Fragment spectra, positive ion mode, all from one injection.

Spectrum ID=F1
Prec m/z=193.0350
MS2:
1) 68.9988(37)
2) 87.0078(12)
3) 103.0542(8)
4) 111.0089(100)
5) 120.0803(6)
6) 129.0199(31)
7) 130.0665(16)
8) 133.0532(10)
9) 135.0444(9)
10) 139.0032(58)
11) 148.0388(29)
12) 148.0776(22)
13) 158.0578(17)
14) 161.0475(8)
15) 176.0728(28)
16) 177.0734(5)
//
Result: [M+H]+ of C6H8O7; a weak lead is Citric acid, O=C(O)CC(O)(CC(=O)O)C(=O)O or something close to it. Much of the strong signal is not assigned to this ion. tR 0.4 min.

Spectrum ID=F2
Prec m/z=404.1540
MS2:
1) 242.1014(8) "C9H17NNaO5+"
2) 287.1098(18) "C11H20NaO7+"
3) 404.1551(100) "C15H27NNaO10+ precursor"
//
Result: Ion formula probably C15H27NNaO10+. Confidence 0.69. tR 0.7 min.

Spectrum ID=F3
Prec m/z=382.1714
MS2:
1) 90.0565(20)
2) 98.0245(4) "C4H4NO2+"
3) 103.0755(4) "C5H11O2+"
4) 116.0345(7) "C4H6NO3+"
5) 124.0739(6)
6) 184.0964(35) "C9H14NO3+"
7) 202.1076(38) "C9H16NO4+"
8) 203.0523(8)
9) 220.1183(100) "C9H18NO5+"
10) 221.1242(11)
11) 252.0781(5)
//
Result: [M+H]+ of C15H27NO10; a weak lead is CC(C)(COC1OC(CO)C(O)C(O)C1O)C(O)C(=O)NCCC(=O)O or something close to it. Class: Fatty Acyls. Confidence 0.57. tR 0.7 min.
Possible structures for C15H27NO10 [M+H]+ (probability): CC(C)(COC1OC(CO)C(O)C(O)C1O)C(O)C(=O)NCCC(=O)O (0.24); not listed (0.76)

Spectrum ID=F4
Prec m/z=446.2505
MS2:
1) 107.0601(3)
2) 124.0877(13) "C6H10N3+"
3) 125.0715(11) "C6H9N2O+"
4) 142.0983(35) "C6H12N3O+"
5) 143.1018(4)
6) 248.1738(8)
7) 249.1800(3)
8) 266.1871(87) "C14H24N3O2+"
9) 267.1893(13)
10) 284.1971(100) "C14H26N3O3+"
11) 285.1999(16)
12) 446.2486(6) "C20H36N3O8+ precursor"
//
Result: C20H36N3O8+; most likely C20H35N3O8 as [M+H]+. No structure assigned. Confidence 0.80. tR 0.9 min.

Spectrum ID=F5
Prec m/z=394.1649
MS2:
1) 84.0458(5)
2) 116.0172(26) "C4H6NOS+"
3) 127.0586(9) "C7H11S+"
4) 129.0667(5) "C5H9N2O2+"
5) 130.0509(5) "C5H8NO3+"
6) 142.0329(3)
7) 144.0118(27) "C5H6NO2S+"
8) 145.0137(2)
9) 145.0681(31) "C7H13OS+"
10) 162.0227(100) "C5H8NO3S+"
11) 162.0955(2)
12) 163.0252(5)
13) 164.0198(3)
14) 170.0272(3)
15) 191.0744(2)
16) 245.0573(2)
17) 248.0957(26) "C10H18NO4S+"
18) 249.0990(2)
19) 265.1234(4)
20) 319.1317(9) "C13H23N2O5S+ (C2H5NO2 lost)"
//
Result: [M+H]+ of C15H27N3O7S; a weak lead is CCCC(O)CSCC(NC(=O)CCC(N)C(=O)O)C(=O)NCC(=O)O or something close to it. Confidence 0.52. tR 1.0 min.
Possible structures for C15H27N3O7S [M+H]+ (probability): NC(CCC(=O)NC(CSCCCCCO)C(=O)NCC(=O)O)C(=O)O (0.09); CC(C)(CCO)SCC(NC(=O)CCC(N)C(=O)O)C(=O)NCC(=O)O (0.09); CCCC(O)CSCC(NC(=O)CCC(N)C(=O)O)C(=O)NCC(=O)O (0.05); not listed (0.77)

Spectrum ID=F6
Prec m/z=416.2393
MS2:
1) 95.0613(11) "C5H7N2+"
2) 112.0877(27) "C5H10N3+"
3) 113.0878(3)
4) 118.0880(3)
5) 145.0528(3)
6) 218.1673(8)
7) 236.1766(48) "C13H22N3O+"
8) 237.1823(6)
9) 254.1869(100) "C13H24N3O2+"
10) 255.1911(14)
11) 287.1085(5)
12) 371.1188(7)
13) 416.2383(10) "C19H34N3O7+ precursor"
//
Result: C19H34N3O7+; most likely C19H33N3O7 as [M+H]+. No structure assigned. Confidence 0.81. tR 1.0 min.

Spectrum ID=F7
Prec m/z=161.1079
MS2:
1) 91.0554(5) "C7H7+ (C3H6N2 lost)"
2) 115.0550(18) "C9H7+ (CH6N2 lost)"
3) 116.0592(4)
4) 117.0685(20)
5) 118.0675(3)
6) 127.0552(3)
7) 128.0513(2)
8) 142.0655(4)
9) 143.0732(40) "C10H9N+•"
10) 144.0810(100) "C10H10N+ (NH3 lost)"
11) 145.0844(14)
12) 155.0608(12)
13) 156.0635(2)
//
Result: Likely Tryptamine, NCCc1c[nH]c2ccccc12 (C10H12N2, [M+H]+). Class: Indoles and derivatives. Confidence 0.83. tR 1.3 min.
Possible structures for C10H12N2 [M+H]+ (probability): Tryptamine, NCCc1c[nH]c2ccccc12 (0.83); not listed (0.17)

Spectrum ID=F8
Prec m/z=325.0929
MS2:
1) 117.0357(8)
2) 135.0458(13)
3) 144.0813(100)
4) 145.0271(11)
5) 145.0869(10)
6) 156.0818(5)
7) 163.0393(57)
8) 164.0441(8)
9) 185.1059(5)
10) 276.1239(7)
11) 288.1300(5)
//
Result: Ion formula probably C15H17O8+. This ion alone may not settle the call. Much of the strong signal is not assigned to this ion. tR 1.4 min.

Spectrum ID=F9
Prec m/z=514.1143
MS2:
1) 162.0250(6)
2) 163.0371(7)
3) 179.0493(17)
4) 207.0297(100) "C10H7O5+"
5) 208.0353(9)
6) 233.0549(6) "C11H9N2O4+"
7) 239.0004(6)
8) 245.0587(5) "C9H13N2O4S+"
9) 385.0614(9) "C16H17O9S+"
10) 439.0811(17) "C18H19N2O9S+ (C2H5NO2 lost)"
//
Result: Ion formula probably C20H24N3O11S+. Class: Carboxylic acids and derivatives. Confidence 0.66. tR 1.4 min.

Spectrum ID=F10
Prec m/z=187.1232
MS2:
1) 91.0559(6)
2) 98.9759(5)
3) 115.0550(8) "C9H7+ (C3H8N2 lost)"
4) 116.9853(6)
5) 128.0606(10)
6) 130.0652(11) "C9H8N+ (C3H7N lost)"
7) 131.0659(3)
8) 141.0708(6) "C11H9+ (CH6N2 lost)"
9) 143.0741(97) "C10H9N+•"
10) 144.0778(18)
11) 154.0652(21)
12) 155.0734(38) "C11H9N+•"
13) 156.0786(4)
14) 158.0970(100) "C11H12N+ (CH3N lost)"
15) 159.1006(15)
16) 168.0814(14)
17) 170.0969(41) "C12H12N+ (NH3 lost)"
18) 171.1003(9)
//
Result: Tentatively Tetrahydroharman, CC1NCCc2c1[nH]c1ccccc21 (C12H14N2, [M+H]+). Confidence 0.63. tR 3.0 min.
Possible structures for C12H14N2 [M+H]+ (probability): Tetrahydroharman, CC1NCCc2c1[nH]c1ccccc21 (0.63); 1-methyl-2,3,4,5-tetrahydro-1H-pyrido[4,3-b]indole, CC1NCCc2[nH]c3ccccc3c21 (0.06); not listed (0.31)

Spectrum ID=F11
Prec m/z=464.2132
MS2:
1) 85.0291(38) "C4H5O2+"
2) 97.0293(18) "C5H5O2+"
3) 99.0438(6) "C5H7O2+"
4) 105.0709(16) "C8H9+"
5) 127.0394(41) "C6H7O3+"
6) 145.0495(100) "C6H9O4+"
7) 146.0542(9)
8) 163.0599(22) "C6H11O5+"
9) 243.0717(17) "C7H15O9+"
10) 279.0373(6) "C9H11O10+"
//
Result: [M+NH4]+ of C20H30O11; a weak lead is OCC1OC(OCC2OC(OCCc3ccccc3)C(O)C(O)C2O)C(O)C(O)C1O or something close to it. Class: Organooxygen compounds. Confidence 0.52. tR 3.1 min.
Possible structures for C20H30O11 [M+NH4]+ (probability): OCC1OC(OCC2OC(OCCc3ccccc3)C(O)C(O)C2O)C(O)C(O)C1O (0.26); Phenethyl sophoroside, OCC1OC(OC2C(OCCc3ccccc3)OC(CO)C(O)C2O)C(O)C(O)C1O (0.05); CC(OC1OC(COC2OC(CO)C(O)C(O)C2O)C(O)C(O)C1O)c1ccccc1 (0.03); not listed (0.66)

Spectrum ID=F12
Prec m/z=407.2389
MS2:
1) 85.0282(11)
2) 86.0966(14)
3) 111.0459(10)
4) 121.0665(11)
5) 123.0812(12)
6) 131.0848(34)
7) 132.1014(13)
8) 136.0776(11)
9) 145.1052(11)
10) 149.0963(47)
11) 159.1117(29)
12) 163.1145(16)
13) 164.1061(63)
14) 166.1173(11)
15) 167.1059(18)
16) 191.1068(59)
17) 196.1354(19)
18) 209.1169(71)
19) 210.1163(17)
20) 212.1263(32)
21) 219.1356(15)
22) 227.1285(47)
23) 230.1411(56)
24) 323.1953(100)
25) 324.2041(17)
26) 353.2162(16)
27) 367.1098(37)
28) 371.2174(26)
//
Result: Losses from the precursor: 2 H2O to 371.2174. Low-mass fragments fit 123.0812 C8H11O+, 86.0966 C5H12N+, 85.0282 C4H5O2+. tR 3.2 min.

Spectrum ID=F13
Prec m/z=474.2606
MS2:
1) 123.0449(10) "C7H7O2+ from *Cc1ccc(O)c(O)c1"
2) 165.0559(10) "C9H9O3+ from *C(=O)CCc1ccc(O)c(O)c1"
3) 222.1133(100) "C12H16NO3+ from *CCCNC(=O)CCc1ccc(O)c(O)c1"
4) 223.1170(14)
5) 236.1295(11) "C13H18NO3+ from *CCCCNC(=O)CCc1ccc(O)c(O)c1"
6) 293.1876(5) "C16H25N2O3+"
7) 456.2496(3)
8) 457.2317(3)
9) 474.2602(64) "C25H36N3O6+ precursor"
//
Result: Likely Di-dihydrocaffeoyl spermidine, O=C(CCc1ccc(O)c(O)c1)NCCCCNCCCNC(=O)CCc1ccc(O)c(O)c1 (C25H35N3O6, [M+H]+). Class: Phenols. Confidence 0.80. tR 3.2 min.
Possible structures for C25H35N3O6 [M+H]+ (probability): Di-dihydrocaffeoyl spermidine, O=C(CCc1ccc(O)c(O)c1)NCCCCNCCCNC(=O)CCc1ccc(O)c(O)c1 (0.80); NCCCCN(CCCNC(=O)CCc1ccc(O)c(O)c1)C(=O)CCc1ccc(O)c(O)c1 (0.06); NCCCNCCCCN(C(=O)CCc1ccc(O)c(O)c1)C(=O)CCc1ccc(O)c(O)c1 (0.03); NCCCN(CCCCNC(=O)CCc1ccc(O)c(O)c1)C(=O)CCc1ccc(O)c(O)c1 (0.03); not listed (0.08)

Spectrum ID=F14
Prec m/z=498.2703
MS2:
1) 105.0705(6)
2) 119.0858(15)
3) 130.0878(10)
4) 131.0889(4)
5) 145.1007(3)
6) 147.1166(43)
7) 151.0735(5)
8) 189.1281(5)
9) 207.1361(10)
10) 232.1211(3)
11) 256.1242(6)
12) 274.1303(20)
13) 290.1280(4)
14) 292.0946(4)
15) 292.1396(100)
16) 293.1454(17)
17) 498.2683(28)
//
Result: Low-mass fragments fit 147.1166 C11H15+, 119.0858 C9H11+, 105.0705 C8H9+. tR 3.3 min.

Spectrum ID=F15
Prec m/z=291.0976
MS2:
1) 118.0659(8) "C8H8N+"
2) 130.0649(60) "C9H8N+"
3) 131.0691(7)
4) 132.0806(32) "C9H10N+"
5) 142.0662(13) "C10H8N+"
6) 143.0682(3)
7) 144.0820(9) "C10H10N+"
8) 146.0599(25) "C9H8NO+"
9) 156.0799(5)
10) 157.0770(10) "C10H9N2+"
11) 158.0843(8)
12) 159.0922(100) "C10H11N2+"
13) 160.0782(8)
14) 160.0953(10)
15) 167.0635(3)
16) 170.0608(38) "C11H8NO+"
17) 171.0646(5)
18) 183.0929(5) "C12H11N2+"
19) 184.0766(10) "C12H10NO+"
20) 185.0713(53) "C11H9N2O+"
21) 186.0736(8)
22) 188.0712(30) "C11H10NO2+"
23) 189.0729(3)
24) 199.0872(3)
25) 200.0721(8) "C12H10NO2+ (C2H5NO3 lost)"
26) 201.1013(10)
27) 227.0812(28) "C13H11N2O2+ (CH2O2 + H2O lost)"
28) 245.0921(12) "C13H13N2O3+ (CH2O2 lost)"
//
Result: Tentatively Malonyltryptophan, O=C(O)CC(=O)NC(Cc1c[nH]c2ccccc12)C(=O)O (C14H14N2O5, [M+H]+). Class: Carboxylic acids and derivatives. Confidence 0.67. tR 3.6 min.
Possible structures for C14H14N2O5 [M+H]+ (probability): Malonyltryptophan, O=C(O)CC(=O)NC(Cc1c[nH]c2ccccc12)C(=O)O (0.67); not listed (0.33)

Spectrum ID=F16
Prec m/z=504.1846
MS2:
1) 147.0441(9) "C9H7O2+"
2) 190.9993(3)
3) 191.0348(20) "C10H7O4+"
4) 193.0526(4)
5) 204.0642(3)
6) 205.0513(32) "C11H9O4+"
7) 206.0550(3)
8) 219.0266(7)
9) 220.0309(3)
10) 222.0763(53) "C11H12NO4+"
11) 223.0721(5)
12) 237.0413(29) "C11H9O6+"
13) 238.0375(3)
14) 311.0905(7) "C18H15O5+"
15) 325.1088(20) "C19H17O5+"
16) 342.1335(100) "C19H20NO5+"
17) 343.1371(25)
18) 344.1429(8)
19) 357.0927(13)
20) 358.0987(3)
//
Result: C25H30NO10+; most likely C25H29NO10 as [M+H]+. No structure assigned. Confidence 0.85. tR 3.7 min.

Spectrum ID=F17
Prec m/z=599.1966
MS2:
1) 107.0495(100) "C7H7O+ hydroxybenzyl"
2) 217.0483(16)
3) 235.0606(24) "C12H11O5+"
4) 259.0610(30) "C14H11O5+"
5) 277.0700(26) "C14H13O6+"
6) 289.0716(16) "C15H13O6+"
7) 301.0710(33) "C16H13O6+"
8) 311.0917(14) "C18H15O5+"
9) 327.0839(14)
10) 329.1031(37) "C18H17O6+"
11) 341.1021(38) "C19H17O6+"
12) 353.1039(41)
13) 365.1039(41)
14) 383.1132(47)
15) 395.1139(67)
16) 396.1150(14)
17) 407.1131(58)
18) 408.1165(15)
19) 413.1238(18)
20) 419.1140(48) "C24H19O7+"
21) 420.1162(14)
22) 425.1210(19)
23) 431.1279(40)
24) 449.1232(29) "C25H21O8+"
25) 461.1291(27) "C19H25O13+"
26) 467.1329(16) "C25H23O9+"
27) 479.1333(27) "C26H23O9+"
28) 497.1457(22) "C26H25O10+"
//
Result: Likely Phloretin + C-Hex, C-Hex, O=C(CCc1ccc(O)cc1)c1c(O)c(C2OC(CO)C(O)C(O)C2O)c(O)c(C2OC(CO)C(O)C(O)C2O)c1O (C27H34O15, [M+H]+). Class: Linear 1,3-diarylpropanoids. Confidence 0.76. tR 3.8 min.
Possible structures for C27H34O15 [M+H]+ (probability): Phloretin + C-Hex, C-Hex, O=C(CCc1ccc(O)cc1)c1c(O)c(C2OC(CO)C(O)C(O)C2O)c(O)c(C2OC(CO)C(O)C(O)C2O)c1O (0.76); O=C(CCc1cc(C2OC(CO)C(O)C(O)C2O)c(O)c(C2OC(CO)C(O)C(O)C2O)c1)c1c(O)cc(O)cc1O (0.04); not listed (0.20)

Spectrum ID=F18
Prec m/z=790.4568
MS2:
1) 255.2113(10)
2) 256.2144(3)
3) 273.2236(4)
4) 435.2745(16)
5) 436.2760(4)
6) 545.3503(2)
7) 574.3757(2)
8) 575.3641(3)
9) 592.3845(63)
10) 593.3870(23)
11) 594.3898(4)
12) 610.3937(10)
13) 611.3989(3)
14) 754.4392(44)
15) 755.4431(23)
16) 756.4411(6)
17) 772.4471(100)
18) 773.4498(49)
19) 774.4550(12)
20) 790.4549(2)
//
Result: Losses from the precursor: H2O to 772.4471, 2 H2O to 754.4392, C6H12O6 to 610.3937. tR 3.8 min.

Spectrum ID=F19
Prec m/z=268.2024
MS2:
1) 80.0501(2)
2) 81.0457(57) "C4H5N2+"
3) 83.0608(2)
4) 95.0612(28) "C5H7N2+"
5) 97.0760(2)
6) 107.0608(37) "C6H7N2+"
7) 124.0875(96) "C6H10N3+"
8) 125.0715(90) "C6H9N2O+"
9) 126.0736(6)
10) 142.0981(65) "C6H12N3O+"
11) 143.0997(4)
12) 250.1917(100) "C14H24N3O+ (H2O lost)"
13) 251.1947(14)
14) 268.2018(10) "C14H26N3O2+ precursor"
//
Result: Tentatively CCCCCCCC(=O)NC(CO)Cc1cnc[nH]1 (C14H25N3O2, [M+H]+). Class: Fatty Acyls. Confidence 0.64. tR 3.8 min.
Possible structures for C14H25N3O2 [M+H]+ (probability): CCCCCCCC(=O)NC(CO)Cc1cnc[nH]1 (0.64); not listed (0.36)

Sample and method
Source given for the study: food metagenome
Acquired on: maXis
Preparation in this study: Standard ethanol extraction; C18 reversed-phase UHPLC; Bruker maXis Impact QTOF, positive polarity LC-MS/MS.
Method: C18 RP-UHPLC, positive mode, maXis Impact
Extract: ethanol
Project: GFOP - Food - Plate20 fruit/veg
MassIVE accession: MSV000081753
